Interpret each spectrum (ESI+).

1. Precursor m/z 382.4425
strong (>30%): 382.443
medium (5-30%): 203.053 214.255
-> Tentative composition C26H56N+. Retention time: 9.3 min.

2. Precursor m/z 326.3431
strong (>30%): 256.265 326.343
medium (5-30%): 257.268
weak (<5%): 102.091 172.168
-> Formula candidates: C21H44NO+ (45% of fragment height). Top candidate: [M+H]+ of C21H43NO. Assuming C21H44NO+: main product ions: 256.265 C16H34NO+, 102.091 C5H12NO+. Retention time: 9.5 min.

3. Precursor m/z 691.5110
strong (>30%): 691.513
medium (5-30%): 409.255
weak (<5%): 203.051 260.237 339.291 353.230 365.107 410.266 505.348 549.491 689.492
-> Tentative composition C39H72NaO8+. A better scan would help confirm this. Retention time: 9.5 min.

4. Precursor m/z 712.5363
strong (>30%): 260.238 [C18H30N+]
medium (5-30%): 231.212 [C17H27+] 243.210 [C18H27+] 248.238 [C17H30N+] 261.241 278.249 [C18H32NO+] 502.464 [C33H60NO2+] 514.463 [C34H60NO2+] 516.477 [C34H62NO2+] 532.473 [C34H62NO3+] 533.477 694.523
weak (<5%): 515.465
-> Tentatively the lipid HexCer 34:3;O3 (C40H73NO9, [M+H]+). Retention time: 9.6 min.

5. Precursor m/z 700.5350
strong (>30%): 360.325
medium (5-30%): 248.238 [C17H30N+] 361.327 362.330 365.110
weak (<5%): 262.253 [C18H32N+] 384.328 [C26H42NO+]
-> Ion C39H74NO9+, likely [M+H]+ of C39H73NO9; structure open. Likely class: Sphingolipids. Retention time: 9.7 min.

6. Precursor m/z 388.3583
strong (>30%): 105.071 [C8H9+] 122.096 [C8H12N+] 388.357 [C26H46NO+ (precursor)]
medium (5-30%): 106.074 284.297
weak (<5%): 103.055 [C8H7+]
-> [M+H]+ of C26H45NO; a weak lead is N-(2-phenylethyl)octadecanamide, CCCCCCCCCCCCCCCCCC(=O)NCCc1ccccc1 or something close to it. This structure is predicted, not taken from a compound database. Likely class: Fatty Acyls. Retention time: 9.9 min.
Chance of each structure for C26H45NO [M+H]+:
- N-(2-phenylethyl)octadecanamide, CCCCCCCCCCCCCCCCCC(=O)NCCc1ccccc1 (in silico), p=0.67
- none of these, p=0.33

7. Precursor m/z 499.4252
strong (>30%): 160.076 [C10H10NO+]
medium (5-30%): 161.080 165.090
weak (<5%): 177.101
-> Likely N-behenoyl-5-hydroxytryptamide, CCCCCCCCCCCCCCCCCCCCCC(=O)NCCc1c[nH]c2ccc(O)cc12 or a close isomer (C32H54N2O2, [M+H]+). Likely class: Indoles and derivatives. Retention time: 10.0 min.
Chance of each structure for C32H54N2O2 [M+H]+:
- N-behenoyl-5-hydroxytryptamide, CCCCCCCCCCCCCCCCCCCCCC(=O)NCCc1c[nH]c2ccc(O)cc12, p=0.88
- none of these, p=0.12

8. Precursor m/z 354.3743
strong (>30%): 284.295 [C18H38NO+] 354.375 [C23H48NO+ (precursor)]
medium (5-30%): 285.298
weak (<5%): 88.076 [C4H10NO+]
-> Ion C23H48NO+, likely [M+H]+ of C23H47NO; structure open. Retention time: 10.1 min.
Chance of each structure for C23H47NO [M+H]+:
- amylamine-C18:0, CCCCCCCCCCCCCCCCCC(=O)NCCCCC, p=0.30
- N-(3-methylbutyl)octadecanamide, CCCCCCCCCCCCCCCCCC(=O)NCCC(C)C, p=0.14
- CCCCCNC(=O)CCCCCCCCCCCCCCC(C)C (in silico), p=0.05
- CCCCCCCCCCCCCCCCCC(=O)NCC(C)CC (in silico), p=0.04
- none of these, p=0.47

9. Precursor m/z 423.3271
strong (>30%): 165.092 [C10H13O2+]
medium (5-30%): 81.072 95.089 107.086 [C8H11+] 109.101 [C8H13+] 121.101 [C9H13+] 135.116 [C10H15+] 137.134 149.134 166.095 205.121
weak (<5%): 147.118 203.108 [C13H15O2+] 217.122
-> Tentative composition C29H43O2+. This spectrum alone may not be enough to confirm it. Retention time: 10.1 min.

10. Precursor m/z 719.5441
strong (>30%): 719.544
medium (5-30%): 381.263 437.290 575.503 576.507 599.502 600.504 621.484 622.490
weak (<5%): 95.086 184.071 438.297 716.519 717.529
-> By mass alone: 95.086 C7H11+. Retention time: 10.2 min.

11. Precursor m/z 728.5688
strong (>30%): 248.238 [C17H30N+] 262.254 [C18H32N+] 530.495 [C35H64NO2+] 548.504 [C35H66NO3+]
medium (5-30%): 249.242 250.254 [C17H32N+] 263.257 266.249 [C17H32NO+] 280.264 [C18H34NO+] 518.495 [C34H64NO2+] 531.496 532.507 549.507 710.556 [C41H76NO8+]
-> Ion C41H78NO9+, likely [M+H]+ of C41H77NO9; structure open. Likely class: Sphingolipids. Retention time: 10.2 min.

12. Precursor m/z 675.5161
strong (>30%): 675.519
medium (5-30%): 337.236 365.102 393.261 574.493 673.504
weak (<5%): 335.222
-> Composition C39H72NaO7+; not identified further. Retention time: 10.4 min.

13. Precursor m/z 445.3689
strong (>30%): 139.076 [C8H11O2+]
medium (5-30%): 81.070 [C6H9+] 95.087 107.086 [C8H11+] 121.101 [C9H13+] 135.116 [C10H15+] 137.061 [C8H9O2+] 149.133 [C11H17+] 151.075 [C9H11O2+] 165.054 165.092 [C10H13O2+] 177.092 [C11H13O2+] 307.299 [C21H39O+] 417.378
-> Tentative composition C29H49O3+. This spectrum alone may not be enough to confirm it. Retention time: 10.4 min.

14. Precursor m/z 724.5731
strong (>30%): 262.254 [C18H32N+]
medium (5-30%): 233.225 245.227 [C18H29+] 250.256 263.256 280.264 [C18H34NO+] 544.513 [C36H66NO2+] 546.528 [C36H68NO2+] 562.520 [C36H68NO3+] 724.579 [C42H78NO8+ (precursor)]
weak (<5%): 281.267 300.290 [C18H38NO2+] 365.104 545.510 [C40H65+]
-> Tentatively the lipid HexCer 36:3;O2 (C42H77NO8, [M+H]+). Retention time: 10.5 min.

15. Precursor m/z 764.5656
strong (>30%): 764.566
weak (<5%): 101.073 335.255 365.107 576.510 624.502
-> Composition C42H79NNaO9+; not identified further. This ion alone may not settle the call. Retention time: 10.5 min.

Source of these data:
Source given for the study: food fermentation metagenome
Mass spectrometer: maXis
Preparation in this study: Standard ethanol extraction; C18 reversed-phase UHPLC; Bruker maXis Impact QTOF, positive mode data-dependent MS/MS.
Beverage type: plant
Material: chocolate almond-pressed juice
Method: C18 UHPLC, positive mode, maXis Impact
Extract: ethanol
Data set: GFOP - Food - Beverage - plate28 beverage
Keywords: food, beverage, GFOP
Repository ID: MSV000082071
